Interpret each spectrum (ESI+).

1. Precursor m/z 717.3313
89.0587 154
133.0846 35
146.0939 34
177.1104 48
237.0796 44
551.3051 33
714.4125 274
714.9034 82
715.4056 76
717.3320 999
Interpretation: No confident match or formula. Eluted at 164 s.

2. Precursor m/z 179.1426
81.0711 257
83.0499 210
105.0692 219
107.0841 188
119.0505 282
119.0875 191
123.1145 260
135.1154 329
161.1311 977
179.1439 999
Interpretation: Best ion formula, uncertain: C12H19O+. Eluted at 262 s.

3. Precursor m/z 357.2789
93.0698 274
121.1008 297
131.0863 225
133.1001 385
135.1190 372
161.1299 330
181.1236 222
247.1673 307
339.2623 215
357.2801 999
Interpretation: By mass alone: 121.1008 C9H13+, 93.0698 C7H9+. Eluted at 229 s.

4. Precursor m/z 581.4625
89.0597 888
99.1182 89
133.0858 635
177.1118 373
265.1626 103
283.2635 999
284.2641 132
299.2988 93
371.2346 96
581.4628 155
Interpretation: Ion C31H65O9+, likely [M+H]+ of C31H64O9; structure open. Confidence 0.86. Eluted at 345 s.
Chance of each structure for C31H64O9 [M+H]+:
- CCCCCCCCCCCCCCCOCCOCCOCCOCCOCCOCCOCCOCCO: 0.31
- not listed: 0.69

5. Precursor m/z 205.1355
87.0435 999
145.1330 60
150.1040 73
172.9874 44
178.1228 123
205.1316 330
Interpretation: By mass alone: 145.1330 C7H17N2O+. Eluted at 164 s.

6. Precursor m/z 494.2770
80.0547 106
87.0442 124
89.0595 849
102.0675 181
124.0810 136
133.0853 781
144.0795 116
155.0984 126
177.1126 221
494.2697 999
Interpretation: By mass alone: 133.0853 C6H13O3+, 89.0595 C4H9O2+, 87.0442 C4H7O2+. Eluted at 155 s.

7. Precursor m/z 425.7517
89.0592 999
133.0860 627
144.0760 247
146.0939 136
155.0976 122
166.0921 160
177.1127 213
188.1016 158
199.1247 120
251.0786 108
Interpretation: By mass alone: 144.0760 C5H10N3O2+, 133.0860 C6H13O3+, 89.0592 C4H9O2+. Eluted at 151 s.

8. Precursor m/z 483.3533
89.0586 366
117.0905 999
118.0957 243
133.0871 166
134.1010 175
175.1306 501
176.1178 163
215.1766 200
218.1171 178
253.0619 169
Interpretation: Ion formula C24H51O9+; adduct and structure open. This scan alone may not settle the call. Much of the strong signal is not assigned to this ion. Eluted at 176 s.

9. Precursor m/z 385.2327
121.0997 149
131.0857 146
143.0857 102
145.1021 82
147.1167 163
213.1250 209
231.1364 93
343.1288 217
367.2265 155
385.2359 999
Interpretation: By mass alone: 147.1167 C11H15+. Eluted at 200 s.

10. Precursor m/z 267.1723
98.9838 999 H4O4P+
116.9913 270
122.0678 50
135.1222 83
165.0797 74
179.0852 54
181.0811 85
195.0640 90
221.9076 92
Interpretation: Ion C12H28O4P+, likely [M+H]+ of C12H27O4P; structure open. This scan alone may not settle the call. Confidence 0.73. Eluted at 255 s.
Chance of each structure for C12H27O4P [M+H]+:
- Tributyl phosphate, CCCCOP(=O)(OCCCC)OCCCC: 0.22
- Dodecyl dihydrogen phosphate, CCCCCCCCCCCCOP(=O)(O)O: 0.04
- not listed: 0.74

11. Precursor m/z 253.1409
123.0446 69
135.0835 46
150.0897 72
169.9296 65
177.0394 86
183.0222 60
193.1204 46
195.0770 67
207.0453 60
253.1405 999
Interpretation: Best ion formula, uncertain: C12H22NaO4+. This ion alone may not settle the call. Eluted at 183 s.

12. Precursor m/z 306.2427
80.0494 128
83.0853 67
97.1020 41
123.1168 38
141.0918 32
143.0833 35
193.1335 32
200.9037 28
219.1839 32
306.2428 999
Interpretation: Best ion formula, uncertain: C19H32NO2+. Eluted at 192 s.

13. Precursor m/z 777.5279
117.0909 123 C6H13O2+
145.1017 121 C11H13+
147.1148 93
325.2539 357
326.2556 138
353.2426 121
371.2575 999 C24H35O3+
372.2591 181
389.2685 577 C24H37O4+
390.2680 90
Interpretation: Best ion formula, uncertain: C48H73O8+. This spectrum alone may not be enough to confirm it. Confidence 0.64. Eluted at 218 s.

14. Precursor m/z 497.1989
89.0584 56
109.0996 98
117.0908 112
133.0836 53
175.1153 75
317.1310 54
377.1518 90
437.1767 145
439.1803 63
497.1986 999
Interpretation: Losses from the precursor: C2H4O2 to 437.1767. By mass alone: 117.0908 C6H13O2+. Eluted at 176 s.

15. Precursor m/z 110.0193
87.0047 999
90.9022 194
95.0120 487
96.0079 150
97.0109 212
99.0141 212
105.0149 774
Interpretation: Probably not a sample metabolite as such: magnesium adduct ion, MgC2H7O2Na+. This scan alone may not settle the call. Confidence 0.78. Eluted at 126 s.

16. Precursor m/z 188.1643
83.0872 62
109.0974 46
115.0381 268
118.9442 47
123.1192 54
136.9540 50
141.9575 54
142.1594 999 C9H20N+
143.1608 65
188.1649 181 C10H22NO2+ precursor
Interpretation: Ion C10H22NO2+, likely [M+H]+ of C10H21NO2; structure open. This scan alone may not settle the call. Confidence 0.87. Eluted at 164 s.

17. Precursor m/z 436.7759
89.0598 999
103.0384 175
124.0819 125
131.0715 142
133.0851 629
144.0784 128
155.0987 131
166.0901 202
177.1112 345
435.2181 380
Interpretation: By mass alone: 133.0851 C6H13O3+, 103.0384 C4H7O3+, 89.0598 C4H9O2+. Eluted at 152 s.

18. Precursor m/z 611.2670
119.0855 88 C9H11+
121.0645 59 C8H9O+
133.0865 67 C6H13O3+
145.0999 59 C11H13+
171.1171 108 C13H15+
229.1596 59
311.1613 54 C18H24NaO3+
371.1833 78
551.2442 179 C26H40NaO11+
611.2625 999
Interpretation: Best ion formula, uncertain: C28H44NaO13+. Confidence 0.80. Eluted at 198 s.

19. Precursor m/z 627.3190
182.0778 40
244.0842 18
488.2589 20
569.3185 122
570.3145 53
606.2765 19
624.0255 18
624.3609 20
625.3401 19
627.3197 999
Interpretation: No annotation. Eluted at 141 s.

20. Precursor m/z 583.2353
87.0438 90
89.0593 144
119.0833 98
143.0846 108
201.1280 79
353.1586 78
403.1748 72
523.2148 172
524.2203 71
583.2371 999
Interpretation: By mass alone: 89.0593 C4H9O2+, 87.0438 C4H7O2+. Eluted at 182 s.

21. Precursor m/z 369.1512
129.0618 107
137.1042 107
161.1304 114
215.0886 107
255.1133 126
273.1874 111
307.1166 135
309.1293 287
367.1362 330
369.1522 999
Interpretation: Best ion formula, uncertain: C16H26NaO8+. This scan alone may not settle the call. Eluted at 171 s.

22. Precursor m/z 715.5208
89.0609 125
101.0954 109 C6H13O+
115.0761 179
117.0910 999 C6H13O2+
118.0935 323
131.0853 113 C10H11+
175.1317 644 C9H19O3+
233.1792 168
291.2180 113
713.3392 184
Interpretation: Tentatively PPG (12), CC(O)COC(C)COC(C)COC(C)COC(C)COC(C)COC(C)COC(C)COC(C)COC(C)COC(C)COC(C)CO or a related isomer (C36H74O13, [M+H]+). This scan alone may not settle the call. Confidence 0.52. Eluted at 210 s.
Chance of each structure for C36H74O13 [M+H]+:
- PPG (12), CC(O)COC(C)COC(C)COC(C)COC(C)COC(C)COC(C)COC(C)COC(C)COC(C)COC(C)COC(C)CO: 0.32
- not listed: 0.68

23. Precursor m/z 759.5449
87.0442 175 C4H7O2+
89.0594 999 C4H9O2+
131.0711 177
133.0854 912 C6H13O3+
169.1953 183 C12H25+
175.0983 160
177.1117 590 C8H17O4+
221.1367 158
257.2485 311
301.2715 154
Interpretation: Tentatively CCCCCCCCCCCCOCCOCCOCCOCCOCCOCCOCCOCCOCCOCCOCCOCCOCCO or a related isomer (C38H78O14, [M+H]+). Class: Organooxygen compounds. Confidence 0.50. Eluted at 273 s.
Chance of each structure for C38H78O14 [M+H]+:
- CCCCCCCCCCCCOCCOCCOCCOCCOCCOCCOCCOCCOCCOCCOCCOCCOCCO: 0.38
- not listed: 0.62

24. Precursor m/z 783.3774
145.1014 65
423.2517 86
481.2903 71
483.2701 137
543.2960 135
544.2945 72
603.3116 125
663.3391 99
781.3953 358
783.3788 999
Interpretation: Losses from the precursor: C6H12O6 to 603.3116. Eluted at 251 s.

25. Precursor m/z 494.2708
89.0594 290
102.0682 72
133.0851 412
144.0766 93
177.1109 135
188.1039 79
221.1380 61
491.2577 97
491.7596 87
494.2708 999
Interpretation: By mass alone: 144.0766 C5H10N3O2+, 133.0851 C6H13O3+, 89.0594 C4H9O2+. Eluted at 154 s.

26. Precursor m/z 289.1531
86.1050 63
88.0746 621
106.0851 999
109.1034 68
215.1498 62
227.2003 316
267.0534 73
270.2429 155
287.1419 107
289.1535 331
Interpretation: Best ion formula, uncertain: C12H27NaO4P+. This ion alone may not settle the call. Much of the strong signal is not assigned to this ion. Eluted at 223 s.

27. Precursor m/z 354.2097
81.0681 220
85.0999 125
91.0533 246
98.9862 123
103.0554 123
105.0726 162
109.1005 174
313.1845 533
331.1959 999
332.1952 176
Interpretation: By mass alone: 109.1005 C8H13+. Eluted at 212 s.

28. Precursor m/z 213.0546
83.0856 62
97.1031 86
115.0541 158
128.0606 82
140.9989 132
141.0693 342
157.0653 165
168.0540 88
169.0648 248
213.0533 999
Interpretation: Ion formula C13H9O3+; adduct and structure open. This scan alone may not settle the call. Eluted at 194 s.

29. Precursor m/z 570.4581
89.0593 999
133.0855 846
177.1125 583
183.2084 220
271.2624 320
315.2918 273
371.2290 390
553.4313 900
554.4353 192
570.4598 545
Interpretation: Losses from the precursor: NH3 to 553.4313. By mass alone: 133.0855 C6H13O3+, 89.0593 C4H9O2+. Eluted at 304 s.

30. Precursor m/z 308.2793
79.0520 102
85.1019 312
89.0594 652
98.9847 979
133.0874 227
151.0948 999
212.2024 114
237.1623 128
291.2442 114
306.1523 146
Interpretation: Ion formula C16H38NO4+; adduct and structure open. This ion alone may not settle the call. Much of the strong signal is not assigned to this ion. Eluted at 251 s.

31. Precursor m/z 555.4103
85.0997 113
87.0434 104 C4H7O2+
89.0589 952 C4H9O2+
107.0667 82
133.0849 999 C6H13O3+
177.1114 313 C8H17O4+
371.2274 90 C16H35O9+
415.2526 310 C18H39O10+
553.3361 180
555.4104 107 C28H59O10+ precursor
Interpretation: Ion C28H59O10+, likely [M+H]+ of C28H58O10; structure open. Confidence 0.95. Eluted at 239 s.
Chance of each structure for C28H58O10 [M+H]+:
- CCCCCCCCCCOCCOCCOCCOCCOCCOCCOCCOCCOCCO: 0.21
- CC(C)CCCCCCCOCCOCCOCCOCCOCCOCCOCCOCCOCCO: 0.04
- CCCCCCCCC(C)OCCOCCOCCOCCOCCOCCOCCOCCOCCO (in silico): 0.03
- not listed: 0.72

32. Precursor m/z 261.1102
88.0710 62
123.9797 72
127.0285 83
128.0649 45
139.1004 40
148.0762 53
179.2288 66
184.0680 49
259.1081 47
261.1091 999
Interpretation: Best ion formula, uncertain: C13H18NaO4+. This ion alone may not settle the call. Eluted at 180 s.

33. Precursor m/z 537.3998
89.0593 78 C4H9O2+
133.0848 51 C6H13O3+
255.2317 999 C16H31O2+
256.2342 126
535.3245 107
Interpretation: Tentatively CCCCCCCCCCCCCC(=O)OCCOCCOCCOCCOCCOCCOCCO or a related isomer (C28H56O9, [M+H]+). Class: Fatty Acyls. Confidence 0.68. Eluted at 309 s.
Chance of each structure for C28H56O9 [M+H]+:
- CCCCCCCCCCCCCC(=O)OCCOCCOCCOCCOCCOCCOCCO: 0.68
- not listed: 0.32

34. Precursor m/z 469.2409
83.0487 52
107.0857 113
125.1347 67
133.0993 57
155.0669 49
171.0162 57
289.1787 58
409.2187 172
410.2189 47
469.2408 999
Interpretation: Losses from the precursor: C2H4O2 to 409.2187. By mass alone: 83.0487 C5H7O+. Eluted at 228 s.

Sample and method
Organism or sample type: Homo sapiens
MS platform: maXis
Preparation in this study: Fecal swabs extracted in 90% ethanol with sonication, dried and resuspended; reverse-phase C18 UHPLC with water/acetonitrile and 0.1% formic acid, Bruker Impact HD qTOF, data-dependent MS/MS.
Material: feces (swab extract)
Extract: 90% ethanol
Project: AMG 500 09202016
